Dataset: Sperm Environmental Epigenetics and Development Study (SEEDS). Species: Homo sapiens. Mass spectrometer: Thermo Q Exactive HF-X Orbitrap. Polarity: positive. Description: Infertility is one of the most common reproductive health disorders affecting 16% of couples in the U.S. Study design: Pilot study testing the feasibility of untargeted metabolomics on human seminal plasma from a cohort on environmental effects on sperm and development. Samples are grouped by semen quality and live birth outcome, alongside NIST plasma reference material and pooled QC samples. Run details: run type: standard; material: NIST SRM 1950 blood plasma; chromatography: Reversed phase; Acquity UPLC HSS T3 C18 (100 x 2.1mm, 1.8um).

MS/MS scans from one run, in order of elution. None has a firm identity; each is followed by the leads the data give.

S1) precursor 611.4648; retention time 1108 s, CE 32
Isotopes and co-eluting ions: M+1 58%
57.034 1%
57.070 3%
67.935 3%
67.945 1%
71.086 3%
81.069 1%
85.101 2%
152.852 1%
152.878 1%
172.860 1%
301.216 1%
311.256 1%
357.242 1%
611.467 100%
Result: Small ions: 85.101 C6H13+, 81.069 C6H9+, 71.086 C5H11+, 57.070 C4H9+, 57.034 C3H5O+.

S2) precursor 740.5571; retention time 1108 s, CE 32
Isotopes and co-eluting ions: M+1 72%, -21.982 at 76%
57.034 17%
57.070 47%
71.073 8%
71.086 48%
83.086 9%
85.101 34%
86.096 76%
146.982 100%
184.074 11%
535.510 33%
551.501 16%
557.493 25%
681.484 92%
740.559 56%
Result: Probably PC O-32:1, C40H80NO7P, as [M+Na]+.
Peaks:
- 57.034 C3H5O+
- 57.070 C4H9+
- 71.086 C5H11+
- 83.086 C6H11+
- 85.101 C6H13+
- 86.096 C5H12N+
- 146.982 C2H5NaO4P+
- 535.510 C35H67O3+
- 551.501 C33H68NaO4+ (C7H12NO3P lost)
- 557.493 C37H65O3+ (C3H15NNaO4P lost)
- 681.484 C37H71NaO7P+ (C3H9N lost)
- 740.559 C40H80NNaO7P+ precursor

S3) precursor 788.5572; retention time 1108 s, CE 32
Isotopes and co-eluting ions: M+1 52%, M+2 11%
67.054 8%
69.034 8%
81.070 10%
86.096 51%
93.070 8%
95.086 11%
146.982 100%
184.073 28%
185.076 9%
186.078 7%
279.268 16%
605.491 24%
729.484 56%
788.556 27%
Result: Probably PC O-36:5, C44H80NO7P, as [M+Na]+.
Peaks:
- 67.054 C5H7+
- 69.034 C4H5O+
- 81.070 C6H9+
- 86.096 C5H12N+
- 93.070 C7H9+
- 95.086 C7H11+
- 146.982 C2H5NaO4P+
- 279.268 C19H35O+
- 729.484 C41H71NaO7P+ (C3H9N lost)
- 788.556 C44H80NNaO7P+ precursor

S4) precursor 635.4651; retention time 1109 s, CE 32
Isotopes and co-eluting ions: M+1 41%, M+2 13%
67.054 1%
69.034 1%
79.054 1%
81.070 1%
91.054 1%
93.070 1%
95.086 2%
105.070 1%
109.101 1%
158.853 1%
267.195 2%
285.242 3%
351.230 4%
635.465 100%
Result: Candidate ion formulas, none certain: C34H68O8P+, score 0.88; C39H64NaO5+, score 0.08. Top candidate: [M+H]+ of C34H67O8P. If C34H68O8P+: assigned ions: 351.230 C17H36O5P+, 285.242 C17H33O3+, 267.195 C16H27O3+, 109.101 C8H13+, 105.070 C8H9+, 95.086 C7H11+, 93.070 C7H9+, 91.054 C7H7+, 81.070 C6H9+, 79.054 C6H7+, 69.034 C4H5O+, 67.054 C5H7+.

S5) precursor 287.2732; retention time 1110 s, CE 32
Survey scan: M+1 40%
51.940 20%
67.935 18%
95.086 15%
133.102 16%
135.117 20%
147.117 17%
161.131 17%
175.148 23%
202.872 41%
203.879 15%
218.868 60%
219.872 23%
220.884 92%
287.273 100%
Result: Ion formula C21H35+; adduct and structure open. This scan alone may not settle the call. Some main peaks are unassigned, so the spectrum may be mixed.

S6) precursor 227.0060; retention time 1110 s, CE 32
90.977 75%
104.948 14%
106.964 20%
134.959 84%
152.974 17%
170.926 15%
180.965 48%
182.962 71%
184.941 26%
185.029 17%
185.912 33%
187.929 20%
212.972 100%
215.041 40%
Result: Likely inorganic or metal-containing ion. The spectrum may be mixed.

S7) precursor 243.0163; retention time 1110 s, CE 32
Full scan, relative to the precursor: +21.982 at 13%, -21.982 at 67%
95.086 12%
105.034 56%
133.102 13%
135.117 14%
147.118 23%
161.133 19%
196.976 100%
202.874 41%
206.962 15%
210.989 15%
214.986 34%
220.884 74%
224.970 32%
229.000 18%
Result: Likely inorganic or metal-containing ion.

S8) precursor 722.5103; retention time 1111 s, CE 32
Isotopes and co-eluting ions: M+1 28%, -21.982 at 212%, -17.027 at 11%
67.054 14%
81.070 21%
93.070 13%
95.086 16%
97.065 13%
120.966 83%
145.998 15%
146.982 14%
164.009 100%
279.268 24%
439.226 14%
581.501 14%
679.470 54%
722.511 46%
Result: C39H74NNaO7P+; most likely C39H74NO7P as [M+Na]+. No structure assigned. Class: Glycerophospholipids.
Peaks:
- 67.054 C5H7+
- 81.070 C6H9+
- 93.070 C7H9+
- 95.086 C7H11+
- 97.065 C6H9O+
- 145.998 C2H6NNaO3P+
- 146.982 C2H5NaO4P+
- 164.009 C2H8NNaO4P+
- 279.268 C19H35O+
- 722.511 C39H74NNaO7P+ precursor
